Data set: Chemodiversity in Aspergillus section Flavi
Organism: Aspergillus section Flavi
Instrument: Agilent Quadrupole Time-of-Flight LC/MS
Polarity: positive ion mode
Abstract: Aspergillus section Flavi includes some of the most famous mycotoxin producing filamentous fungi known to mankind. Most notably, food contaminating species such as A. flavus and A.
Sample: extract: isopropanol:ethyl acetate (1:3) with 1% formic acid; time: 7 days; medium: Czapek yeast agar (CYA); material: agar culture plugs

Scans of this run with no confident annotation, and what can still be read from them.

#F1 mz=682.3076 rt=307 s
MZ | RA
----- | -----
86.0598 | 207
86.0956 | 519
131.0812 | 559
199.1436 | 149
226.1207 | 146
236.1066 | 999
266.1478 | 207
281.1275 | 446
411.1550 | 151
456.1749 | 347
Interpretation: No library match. Formula: undetermined. Small ions: 131.0812 C5H11N2O2+, 86.0956 C5H12N+, 86.0598 C4H8NO+. Possible markers: 86.0956 (leucine or isoleucine immonium).

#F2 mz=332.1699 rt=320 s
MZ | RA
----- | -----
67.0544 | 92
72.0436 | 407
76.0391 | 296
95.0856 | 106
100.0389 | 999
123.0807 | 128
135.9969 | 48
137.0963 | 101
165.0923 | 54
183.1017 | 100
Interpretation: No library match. Tentative formulas, best first: C15H26NO7+ 0.78. If C15H26NO7+: fragments: 183.1017 C10H15O3+, 137.0963 C9H13O+, 123.0807 C8H11O+, 95.0856 C7H11+, 67.0544 C5H7+.

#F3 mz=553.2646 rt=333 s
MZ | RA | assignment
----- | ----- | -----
43.0412 | 243 | 
72.0813 | 304 | C4H10N+
86.0592 | 789 | C4H8NO+
86.0959 | 968 | C5H12N+
131.0805 | 999 | C5H11N2O2+
225.1483 | 257 | C13H21O3+
226.1528 | 248 | 
247.0730 | 342 | C15H9N3O+•
266.1505 | 329 | 
327.1311 | 199 | 
Interpretation: Ion formula probably C29H37N4O7+. A better scan would help confirm this. Estimated probability 0.86.

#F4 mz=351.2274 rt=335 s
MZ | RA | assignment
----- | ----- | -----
134.0960 | 115 | C9H12N+
292.1076 | 38 | 
292.1539 | 314 | C16H22NO4+
292.8921 | 20 | 
303.9454 | 46 | 
305.1484 | 117 | 
318.0963 | 48 | 
332.6757 | 26 | 
351.2268 | 999 | C19H31N2O4+ (precursor)
Interpretation: Ion formula probably C19H31N2O4+. A better scan would help confirm this. Estimated probability 0.79.

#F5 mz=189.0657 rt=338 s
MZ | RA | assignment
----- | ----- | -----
43.0168 | 834 | C2H3O+
55.0183 | 397 | C3H3O+
65.0377 | 132 | C5H5+
72.9861 | 117 | 
77.0369 | 226 | 
92.0498 | 999 | C6H6N+
102.0327 | 843 | C7H4N+
103.9911 | 94 | 
120.0440 | 505 | C7H6NO+
147.0554 | 614 | C8H7N2O+
Interpretation: Likely formula C10H8N2O2 ([M+H]+, ion C10H9N2O2+). Estimated probability 0.75.
Chance of each structure for C10H8N2O2 [M+H]+: (3-methylquinoxalin-2-yl) formate, Cc1nc2ccccc2nc1OC=O (0.12) | 2-Acetyl-4(3H)-quinazolinone, CC(=O)c1nc2ccccc2c(=O)[nH]1 (0.12) | N-(3-oxoisoindol-4-yl)acetamide, CC(=O)Nc1cccc2c1C(=O)N=C2 (0.04) | CC(=O)Nc1ccccc1C(=O)C#N (in silico) (0.03) | something else (0.69)

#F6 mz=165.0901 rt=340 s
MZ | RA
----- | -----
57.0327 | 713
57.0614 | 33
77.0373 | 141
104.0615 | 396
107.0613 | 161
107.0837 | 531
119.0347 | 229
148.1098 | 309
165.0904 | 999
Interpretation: Ion formula probably C10H13O2+.

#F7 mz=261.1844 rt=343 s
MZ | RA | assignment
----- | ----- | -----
67.0534 | 591 | C5H7+
81.0690 | 434 | C6H9+
85.0629 | 366 | 
117.0702 | 264 | C9H9+
119.0834 | 336 | 
131.0839 | 312 | 
145.0627 | 373 | 
187.1087 | 326 | 
197.0763 | 385 | 
229.1585 | 999 | C16H21O+
Interpretation: Ion formula probably C17H25O2+. Estimated probability 0.83.

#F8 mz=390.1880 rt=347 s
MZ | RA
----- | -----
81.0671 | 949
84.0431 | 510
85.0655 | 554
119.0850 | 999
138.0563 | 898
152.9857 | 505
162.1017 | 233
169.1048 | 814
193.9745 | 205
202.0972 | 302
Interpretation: Ion formula probably C19H29NNaO6+. This ion alone may not settle the call.

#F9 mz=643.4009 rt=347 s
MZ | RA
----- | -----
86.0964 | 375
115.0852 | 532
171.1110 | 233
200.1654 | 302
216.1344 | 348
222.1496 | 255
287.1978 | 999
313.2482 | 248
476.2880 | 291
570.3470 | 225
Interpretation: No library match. Formula: undetermined. Small ions: 86.0964 C5H12N+. Possible markers: 86.0964 (leucine or isoleucine immonium).

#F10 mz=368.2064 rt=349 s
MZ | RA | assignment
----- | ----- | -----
45.0332 | 532 | C2H5O+
73.0643 | 528 | C4H9O+
83.0493 | 525 | C5H7O+
85.0641 | 567 | C5H9O+
103.0751 | 999 | C5H11O2+
119.0850 | 555 | C9H11+
161.0965 | 459 | C11H13O+
170.0807 | 633 | C8H12NO3+
191.1065 | 448 | C12H15O2+
261.1481 | 958 | C16H21O3+
Interpretation: Likely formula C19H29NO6 ([M+H]+, ion C19H30NO6+). Estimated probability 0.85.
Chance of each structure for C19H29NO6 [M+H]+: COC1C(C)COC(C(C)=CC=CC=CCCC(=O)O)C1OC(=O)CN (in silico) (0.20) | something else (0.80)

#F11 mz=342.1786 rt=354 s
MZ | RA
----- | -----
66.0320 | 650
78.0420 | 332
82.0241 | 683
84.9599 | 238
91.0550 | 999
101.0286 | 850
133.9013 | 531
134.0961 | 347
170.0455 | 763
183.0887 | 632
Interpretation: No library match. Formula: undetermined. Small ions: 134.0961 C9H12N+.

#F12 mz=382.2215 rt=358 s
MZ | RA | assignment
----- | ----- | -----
55.0535 | 632 | C4H7+
87.0800 | 438 | C5H11O+
103.0743 | 999 | C5H11O2+
105.0689 | 433 | C8H9+
115.0752 | 917 | C6H11O2+
119.0848 | 618 | C9H11+
131.0843 | 719 | C10H11+
161.0956 | 738 | C11H13O+
179.1070 | 749 | C11H15O2+
261.1472 | 706 | C16H21O3+
Interpretation: Likely formula C20H31NO6 ([M+H]+, ion C20H32NO6+). Estimated probability 0.81.

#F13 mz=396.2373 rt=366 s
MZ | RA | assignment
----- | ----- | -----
45.0330 | 136 | C2H5O+
55.0543 | 160 | C4H7+
58.0643 | 145 | 
67.0539 | 128 | C5H7+
83.0482 | 336 | C5H7O+
91.0541 | 150 | C7H7+
103.0747 | 136 | C5H11O2+
119.0849 | 999 | C9H11+
145.0640 | 145 | C10H9O+
173.0975 | 128 | 
Interpretation: Ion formula probably C21H34NO6+. Estimated probability 0.57.
Chance of each structure for C21H30O6 [M+NH4]+: CC=C(C)C(=O)OC1C2C(CC(C)C3C(OC)CC(=O)C13C)OC(=O)C2C (0.15) | something else (0.85)

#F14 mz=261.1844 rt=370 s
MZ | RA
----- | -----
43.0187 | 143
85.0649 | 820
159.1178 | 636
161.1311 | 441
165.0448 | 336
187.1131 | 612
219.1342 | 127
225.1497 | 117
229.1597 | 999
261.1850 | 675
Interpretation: Ion formula probably C17H25O2+. A better scan would help confirm this.

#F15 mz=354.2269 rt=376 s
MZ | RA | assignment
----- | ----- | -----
45.0331 | 367 | C2H5O+
55.0536 | 182 | C4H7+
57.0333 | 391 | C3H5O+
91.0542 | 174 | C7H7+
93.0693 | 999 | C7H9+
105.0686 | 142 | C8H9+
119.0472 | 171 | 
145.1008 | 182 | C11H13+
149.0954 | 115 | C10H13O+
157.1003 | 135 | C12H13+
Interpretation: Ion formula probably C19H32NO5+. Estimated probability 0.80.

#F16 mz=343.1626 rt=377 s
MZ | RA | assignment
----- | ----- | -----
156.0768 | 38 | 
182.0785 | 948 | C7H13NNaO3+
202.0835 | 233 | C10H13NNaO2+
343.1638 | 999 | C17H24N2NaO4+ (precursor)
Interpretation: Likely formula C17H24N2O4 ([M+Na]+, ion C17H24N2NaO4+). This ion alone may not settle the call. Estimated probability 0.79.

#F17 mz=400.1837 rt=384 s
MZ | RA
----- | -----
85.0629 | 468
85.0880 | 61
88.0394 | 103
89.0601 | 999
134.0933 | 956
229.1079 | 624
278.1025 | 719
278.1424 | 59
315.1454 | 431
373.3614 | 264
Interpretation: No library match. Formula: undetermined. Small ions: 89.0601 C4H9O2+, 88.0394 C3H6NO2+. Possible markers: 89.0601 (polyethylene glycol unit).

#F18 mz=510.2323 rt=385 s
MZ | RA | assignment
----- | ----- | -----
81.0689 | 453 | C6H9+
119.0844 | 693 | C9H11+
133.0632 | 551 | 
137.0951 | 516 | C9H13O+
203.1063 | 451 | C13H15O2+
221.1171 | 999 | C13H17O3+
233.1163 | 944 | C14H17O3+
246.1111 | 632 | C14H16NO3+
247.0972 | 567 | C14H15O4+
301.1425 | 534 | C18H21O4+
Interpretation: Ion formula probably C25H36NO10+. Estimated probability 0.53.

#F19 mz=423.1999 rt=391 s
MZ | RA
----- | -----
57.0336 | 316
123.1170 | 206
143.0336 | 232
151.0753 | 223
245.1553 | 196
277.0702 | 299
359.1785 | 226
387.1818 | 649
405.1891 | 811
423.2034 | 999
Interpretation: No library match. Formula: undetermined. Precursor loses H2O to 405.1891. Small ions: 123.1170 C9H15+, 57.0336 C3H5O+.

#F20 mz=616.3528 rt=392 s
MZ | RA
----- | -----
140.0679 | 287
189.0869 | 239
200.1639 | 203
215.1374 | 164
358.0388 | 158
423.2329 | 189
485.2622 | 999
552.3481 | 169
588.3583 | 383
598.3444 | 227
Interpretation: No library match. Formula: undetermined. Precursor loses H2O to 598.3444, CO to 588.3583.

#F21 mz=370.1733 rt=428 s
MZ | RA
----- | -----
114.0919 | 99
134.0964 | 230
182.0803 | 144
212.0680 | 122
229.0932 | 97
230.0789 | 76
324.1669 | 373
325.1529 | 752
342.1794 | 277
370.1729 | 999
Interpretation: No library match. Formula: undetermined. Precursor loses CO to 342.1794, CH3NO to 325.1529, CH2O2 to 324.1669. Small ions: 134.0964 C9H12N+, 114.0919 C6H12NO+.

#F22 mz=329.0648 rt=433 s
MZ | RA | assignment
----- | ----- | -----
202.9680 | 34 | 
208.0870 | 84 | 
215.0731 | 95 | 
240.0369 | 88 | 
243.0643 | 160 | C14H11O4+
243.2054 | 22 | 
265.0974 | 32 | 
283.0578 | 56 | C16H11O5+
311.0551 | 337 | C17H11O6+
329.0660 | 999 | C17H13O7+ (precursor)
Interpretation: Likely formula C17H12O7 ([M+H]+, ion C17H13O7+). A better scan would help confirm this. Estimated probability 0.91.
Chance of each structure for C17H12O7 [M+H]+: aflatoxin G1, COc1cc2c(c3oc(=O)c4c(c13)CCOC4=O)C1C=COC1O2 (0.21) | Aflatoxin M1, COc1cc2c(c3oc(=O)c4c(c13)CCC4=O)C1(O)C=COC1O2 (0.06) | something else (0.73)

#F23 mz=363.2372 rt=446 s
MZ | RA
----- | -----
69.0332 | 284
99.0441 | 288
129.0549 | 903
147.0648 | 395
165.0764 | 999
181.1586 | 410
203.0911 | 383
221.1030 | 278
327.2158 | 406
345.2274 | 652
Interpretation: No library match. Tentative formulas, best first: C19H31N4O3+ 0.17. Precursor loses H2O to 345.2274, 2 H2O to 327.2158. Small ions: 129.0549 C6H9O3+, 99.0441 C5H7O2+.

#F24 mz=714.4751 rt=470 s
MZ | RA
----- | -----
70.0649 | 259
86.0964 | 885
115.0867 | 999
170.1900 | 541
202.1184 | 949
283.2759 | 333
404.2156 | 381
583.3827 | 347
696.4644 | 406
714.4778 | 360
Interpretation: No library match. Tentative formulas, best first: C37H65N5NaO7+ 0.12. Precursor loses H2O to 696.4644. Small ions: 170.1900 C11H24N+, 115.0867 C5H11N2O+, 86.0964 C5H12N+, 70.0649 C4H8N+. Possible markers: 86.0964 (leucine or isoleucine immonium), 70.0649 (proline immonium).

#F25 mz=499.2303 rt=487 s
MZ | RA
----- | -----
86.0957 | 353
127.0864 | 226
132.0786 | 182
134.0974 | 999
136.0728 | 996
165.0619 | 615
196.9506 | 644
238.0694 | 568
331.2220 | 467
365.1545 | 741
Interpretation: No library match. Formula: undetermined. Small ions: 127.0864 C6H11N2O+, 86.0957 C5H12N+. Possible markers: 86.0957 (leucine or isoleucine immonium).

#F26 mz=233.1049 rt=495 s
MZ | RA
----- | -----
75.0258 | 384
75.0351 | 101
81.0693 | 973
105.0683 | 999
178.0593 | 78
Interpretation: Ion formula probably C14H14N2Na+.

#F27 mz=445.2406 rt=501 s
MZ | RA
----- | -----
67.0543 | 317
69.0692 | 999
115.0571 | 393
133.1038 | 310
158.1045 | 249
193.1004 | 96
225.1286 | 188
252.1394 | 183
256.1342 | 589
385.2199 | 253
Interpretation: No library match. Formula: undetermined. Precursor loses C2H4O2 to 385.2199. Small ions: 69.0692 C5H9+, 67.0543 C5H7+.

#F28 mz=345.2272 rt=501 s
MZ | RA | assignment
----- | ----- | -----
69.0696 | 104 | C5H9+
71.0495 | 70 | C4H7O+
83.0484 | 100 | C5H7O+
83.0852 | 88 | C6H11+
109.0991 | 61 | 
163.1455 | 90 | 
181.1584 | 999 | C12H21O+
199.1695 | 96 | C12H23O2+
242.2385 | 193 | 
345.2273 | 654 | C18H33O6+ (precursor)
Interpretation: Ion formula probably C18H33O6+. Estimated probability 0.89.

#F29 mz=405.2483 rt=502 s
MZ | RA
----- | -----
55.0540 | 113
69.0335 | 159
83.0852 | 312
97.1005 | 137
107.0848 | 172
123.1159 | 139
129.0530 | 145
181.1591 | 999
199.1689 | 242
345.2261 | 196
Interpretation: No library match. Tentative formulas, best first: C21H33N4O4+ 0.17. Precursor loses C2H4O2 to 345.2261. Small ions: 123.1159 C9H15+, 107.0848 C8H11+, 97.1005 C7H13+, 83.0852 C6H11+, 69.0335 C4H5O+, 55.0540 C4H7+.

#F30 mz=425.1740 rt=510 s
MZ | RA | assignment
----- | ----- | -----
94.0644 | 57 | 
333.1630 | 62 | C26H21+
343.1454 | 84 | C27H19+
344.1310 | 97 | 
361.1576 | 174 | C27H21O+
371.1416 | 76 | C28H19O+
389.1529 | 999 | C28H21O2+
390.1450 | 89 | 
407.1624 | 753 | C28H23O3+
425.1724 | 115 | C28H25O4+ (precursor)
Interpretation: Ion formula probably C28H25O4+. Estimated probability 0.77.
Chance of each structure for C28H24O4 [M+H]+: 4-[1-(3-carboxypropyl)perylen-2-yl]butanoic acid, O=C(O)CCCc1cc2cccc3c4cccc5cccc(c(c1CCCC(=O)O)c23)c54 (0.24) | O=C(O)c1cc2c(cc1C(=O)O)Cc1cc3c(cc1C2)Cc1cc2c(cc1C3)CCCC2 (0.07) | something else (0.69)

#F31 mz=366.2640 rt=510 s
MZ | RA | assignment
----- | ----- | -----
41.0377 | 433 | C3H5+
43.0534 | 516 | C3H7+
45.0324 | 999 | 
55.0538 | 738 | C4H7+
57.0698 | 433 | C4H9+
58.0644 | 625 | C3H8N+
67.0536 | 459 | C5H7+
69.0688 | 406 | C5H9+
79.0533 | 452 | C6H7+
83.0485 | 598 | C5H7O+
Interpretation: Likely formula C21H35NO4 ([M+H]+, ion C21H36NO4+). Estimated probability 0.76.
Chance of each structure for C21H35NO4 [M+H]+: CCCC=CC=CC=C(C)C1OCC(C)C(OC)C1OC(=O)CN(C)C (0.11) | something else (0.89)

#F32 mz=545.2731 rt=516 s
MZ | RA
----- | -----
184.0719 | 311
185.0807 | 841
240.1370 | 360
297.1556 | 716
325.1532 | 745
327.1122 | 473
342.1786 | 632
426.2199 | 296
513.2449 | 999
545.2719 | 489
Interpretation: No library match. Formula: undetermined. Precursor loses CH4O to 513.2449.

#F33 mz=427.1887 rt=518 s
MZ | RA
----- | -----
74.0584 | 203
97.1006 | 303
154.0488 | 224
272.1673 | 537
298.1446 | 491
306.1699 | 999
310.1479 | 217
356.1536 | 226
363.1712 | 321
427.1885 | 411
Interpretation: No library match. Formula: undetermined. Precursor loses CH2O2 + H2O to 363.1712, C5H7NO3 to 298.1446. Small ions: 97.1006 C7H13+.

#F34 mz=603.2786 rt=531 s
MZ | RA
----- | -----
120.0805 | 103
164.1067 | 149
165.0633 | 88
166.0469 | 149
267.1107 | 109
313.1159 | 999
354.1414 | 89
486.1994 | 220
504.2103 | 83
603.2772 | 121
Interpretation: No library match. Formula: undetermined. Small ions: 164.1067 C10H14NO+, 120.0805 C8H10N+.
